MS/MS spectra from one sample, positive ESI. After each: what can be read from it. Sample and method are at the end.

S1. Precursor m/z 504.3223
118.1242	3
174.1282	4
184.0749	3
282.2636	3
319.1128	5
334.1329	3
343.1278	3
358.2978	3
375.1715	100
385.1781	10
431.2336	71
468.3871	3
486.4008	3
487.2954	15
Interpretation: Tentative composition C29H47NO4P+. Retention 6.2 min.
Peaks: 174.1282: C12H16N+; 375.1715: C21H28O4P+; 431.2336: C25H36O4P+ (C4H11N lost); 487.2954: C29H44O4P+ (NH3 lost)
Structure candidates for C29H43O4P [M+NH4]+, most likely first: CC(C)(C)c1cc2c(c(C(C)(C)C)c1)OP(=O)(O)Oc1c(cc(C(C)(C)C)cc1C(C)(C)C)C2 47%; not listed 53%

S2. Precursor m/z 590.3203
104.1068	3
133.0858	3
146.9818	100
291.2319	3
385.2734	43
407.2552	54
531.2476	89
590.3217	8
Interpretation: Probably LPC 22:6, C30H50NO7P, as [M+Na]+. Retention 6.3 min.
Peaks: 146.9818: C2H5NaO4P+; 385.2734: C25H37O3+; 531.2476: C27H41NaO7P+ (C3H9N lost); 590.3217: C30H50NNaO7P+ precursor

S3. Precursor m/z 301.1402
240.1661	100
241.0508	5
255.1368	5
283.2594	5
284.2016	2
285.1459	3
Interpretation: Ion formula C16H22NaO4+; adduct and structure open. Another ion of the same compound would help confirm this. Retention 6.4 min.

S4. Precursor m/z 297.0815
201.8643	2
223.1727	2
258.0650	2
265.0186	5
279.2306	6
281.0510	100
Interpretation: Reads as siloxane background ion. Retention 6.5 min.

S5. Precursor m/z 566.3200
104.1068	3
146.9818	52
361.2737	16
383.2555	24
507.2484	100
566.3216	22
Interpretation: Probably LPC 20:4, C28H50NO7P, as [M+Na]+. Retention 6.5 min.
Peaks: 146.9818: C2H5NaO4P+; 361.2737: C23H37O3+; 507.2484: C25H41NaO7P+ (C3H9N lost); 566.3216: C28H50NNaO7P+ precursor

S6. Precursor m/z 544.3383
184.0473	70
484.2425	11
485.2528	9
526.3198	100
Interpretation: Ion formula C28H51NO7P+; adduct and structure open. A better scan would help confirm this. Retention 6.6 min.

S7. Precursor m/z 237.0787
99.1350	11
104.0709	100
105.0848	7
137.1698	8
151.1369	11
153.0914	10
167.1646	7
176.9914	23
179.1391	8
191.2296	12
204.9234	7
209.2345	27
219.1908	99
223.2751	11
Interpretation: Unassigned. Retention 6.7 min.

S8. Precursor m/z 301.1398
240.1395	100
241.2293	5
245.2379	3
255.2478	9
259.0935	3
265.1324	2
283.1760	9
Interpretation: Ion formula C16H22NaO4+; adduct and structure open. Another ion of the same compound would help confirm this. Retention 6.8 min.

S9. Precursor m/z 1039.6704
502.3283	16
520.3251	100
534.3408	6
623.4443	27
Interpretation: Tentative composition C52H101N2O14P2+. A better scan would help confirm this. Some main peaks are unassigned, so the spectrum may be mixed. Retention 6.8 min.

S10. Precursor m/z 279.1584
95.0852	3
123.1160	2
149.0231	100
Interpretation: [M+H]+ of C16H22O4; a weak lead is Dibutyl phthalate, CCCCOC(=O)c1ccccc1C(=O)OCCCC or something close to it. Likely class: Benzene and substituted derivatives. Retention 7.0 min.
Peaks: 149.0231: C8H5O3+
Structure candidates for C16H22O4 [M+H]+, most likely first: Dibutyl phthalate, CCCCOC(=O)c1ccccc1C(=O)OCCCC 52%; Diisobutyl phthalate, CC(C)COC(=O)c1ccccc1C(=O)OCC(C)C 7%; MEHP, CCCCC(CC)COC(=O)c1ccccc1C(=O)O 5%; not listed 36%

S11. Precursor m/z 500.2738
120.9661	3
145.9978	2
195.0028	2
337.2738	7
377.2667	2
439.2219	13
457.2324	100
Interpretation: A weak lead: LPE 18:2, C23H44NO7P, [M+Na]+. Retention 7.1 min.
Peaks: 337.2738: C21H37O3+; 439.2219: C21H37NaO6P+ (C2H7NO lost); 457.2324: C21H39NaO7P+ (C2H5N lost)

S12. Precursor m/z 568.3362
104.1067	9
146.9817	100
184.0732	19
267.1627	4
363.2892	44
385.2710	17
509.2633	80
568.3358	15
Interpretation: Ion C28H52NNaO7P+, likely [M+Na]+ of C28H52NO7P; structure open. Likely class: Glycerophospholipids. A better scan would help confirm this. Retention 7.1 min.
Peaks: 104.1067: C5H14NO+; 146.9817: C2H5NaO4P+; 363.2892: C23H39O3+; 509.2633: C25H43NaO7P+ (C3H9N lost); 568.3358: C28H52NNaO7P+ precursor

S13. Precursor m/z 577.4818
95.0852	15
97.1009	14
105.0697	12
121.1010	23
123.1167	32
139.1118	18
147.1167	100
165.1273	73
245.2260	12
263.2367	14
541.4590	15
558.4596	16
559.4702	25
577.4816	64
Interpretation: Ion formula C36H65O5+; adduct and structure open. A better scan would help confirm this. Retention 7.1 min.
Peaks: 95.0852: C7H11+; 97.1009: C7H13+; 105.0697: C8H9+; 121.1010: C9H13+; 123.1167: C9H15+; 139.1118: C9H15O+; 147.1167: C11H15+; 165.1273: C11H17O+; 245.2260: C18H29+; 263.2367: C18H31O+; 541.4590: C36H61O3+ (2 H2O lost); 559.4702: C36H63O4+ (H2O lost); 577.4816: C36H65O5+ precursor

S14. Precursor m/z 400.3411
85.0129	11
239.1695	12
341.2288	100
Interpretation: Tentative composition C23H46NO4+. Some main peaks are unassigned, so the spectrum may be mixed. Retention 7.2 min.

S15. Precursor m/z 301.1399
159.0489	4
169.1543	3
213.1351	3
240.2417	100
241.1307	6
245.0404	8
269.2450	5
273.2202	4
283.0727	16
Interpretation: Ion formula C16H22NaO4+; adduct and structure open. Another ion of the same compound would help confirm this. Retention 7.3 min.

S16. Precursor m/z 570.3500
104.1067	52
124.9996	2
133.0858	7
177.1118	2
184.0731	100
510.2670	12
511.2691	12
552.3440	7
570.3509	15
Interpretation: Small ions: 133.0858 C6H13O3+, 104.1067 C5H14NO+. Candidate ion formulas, none certain: C28H54NNaO7P+ 0.16. Retention 7.3 min.

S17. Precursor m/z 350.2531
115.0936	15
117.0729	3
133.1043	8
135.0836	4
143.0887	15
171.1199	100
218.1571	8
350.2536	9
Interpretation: Candidate ion formulas, none certain: C18H40NOS2+ 0.12. Retention 7.4 min.

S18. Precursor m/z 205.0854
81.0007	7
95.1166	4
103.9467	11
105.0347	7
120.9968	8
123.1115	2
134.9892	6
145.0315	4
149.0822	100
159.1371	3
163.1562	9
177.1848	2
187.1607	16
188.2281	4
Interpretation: Tentative composition C12H13O3+. A better scan would help confirm this. Some main peaks are unassigned, so the spectrum may be mixed. Retention 7.4 min.

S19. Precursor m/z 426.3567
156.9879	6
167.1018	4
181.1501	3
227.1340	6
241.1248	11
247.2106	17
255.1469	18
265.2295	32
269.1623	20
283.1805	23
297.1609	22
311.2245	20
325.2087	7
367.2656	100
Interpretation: Tentative composition C25H48NO4+. A better scan would help confirm this. Some main peaks are unassigned, so the spectrum may be mixed. Retention 7.5 min.

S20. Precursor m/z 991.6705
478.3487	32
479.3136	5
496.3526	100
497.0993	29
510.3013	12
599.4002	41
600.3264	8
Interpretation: Ion formula C48H101N2O14P2+; adduct and structure open. A better scan would help confirm this. Retention 7.5 min.
Peaks: 496.3526: C28H51NO4P+; 600.3264: C23H56NO12P2+

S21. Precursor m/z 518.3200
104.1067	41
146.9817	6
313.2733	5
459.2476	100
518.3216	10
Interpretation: Probably LPC 16:0, C24H50NO7P, as [M+Na]+. Retention 7.5 min.
Peaks: 104.1067: C5H14NO+; 146.9817: C2H5NaO4P+; 313.2733: C19H37O3+; 459.2476: C21H41NaO7P+ (C3H9N lost); 518.3216: C24H50NNaO7P+ precursor

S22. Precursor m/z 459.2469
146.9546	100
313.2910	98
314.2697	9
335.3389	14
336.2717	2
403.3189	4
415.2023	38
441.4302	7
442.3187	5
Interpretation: Tentative composition C21H41NaO7P+. A better scan would help confirm this. Retention 7.6 min.

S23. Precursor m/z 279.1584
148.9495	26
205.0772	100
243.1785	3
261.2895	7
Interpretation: Ion formula C16H23O4+; adduct and structure open. A better scan would help confirm this. Some main peaks are unassigned, so the spectrum may be mixed. Retention 7.7 min.

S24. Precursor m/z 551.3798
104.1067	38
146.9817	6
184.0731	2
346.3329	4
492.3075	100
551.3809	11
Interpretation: Losses from the precursor: C3H9N to 492.3075. Small ions: 104.1067 C5H14NO+. Retention 7.7 min.

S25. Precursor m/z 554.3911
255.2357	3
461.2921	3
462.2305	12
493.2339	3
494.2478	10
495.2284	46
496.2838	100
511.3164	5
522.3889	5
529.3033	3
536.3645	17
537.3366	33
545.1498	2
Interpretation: Tentative composition C26H57N3O7P+. A better scan would help confirm this. Some main peaks are unassigned, so the spectrum may be mixed. Retention 7.7 min.

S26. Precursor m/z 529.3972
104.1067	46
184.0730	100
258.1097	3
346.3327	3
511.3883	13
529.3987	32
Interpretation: Losses from the precursor: H2O to 511.3883. Candidate ion formulas, none certain: C32H53N2O4+ 0.52; C25H58N2O7P+ 0.44. If C32H53N2O4+: main product ions: 511.3883 C32H51N2O3+, 104.1067 C5H14NO+. Retention 7.7 min.

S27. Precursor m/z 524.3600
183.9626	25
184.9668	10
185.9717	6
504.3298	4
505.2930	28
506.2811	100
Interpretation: Tentative composition C26H53NO7P+. What was isolated is the M+2 isotope of that ion. Retention 7.8 min.

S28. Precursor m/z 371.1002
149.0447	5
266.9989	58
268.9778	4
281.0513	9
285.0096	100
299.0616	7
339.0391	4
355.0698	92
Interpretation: Reads as siloxane background ion. A better scan would help confirm this. Retention 7.8 min.

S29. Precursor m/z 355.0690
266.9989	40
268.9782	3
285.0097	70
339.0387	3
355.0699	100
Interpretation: Reads as siloxane background ion. Retention 7.8 min.

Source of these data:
Organism or sample type: Homo sapiens
MS platform: LTQ Velos ETD
Run details: material: blood plasma; method: LC-MS/MS lipidomics, positive mode; clinical group: undiagnosed disease network participant (proband or relative)
Title: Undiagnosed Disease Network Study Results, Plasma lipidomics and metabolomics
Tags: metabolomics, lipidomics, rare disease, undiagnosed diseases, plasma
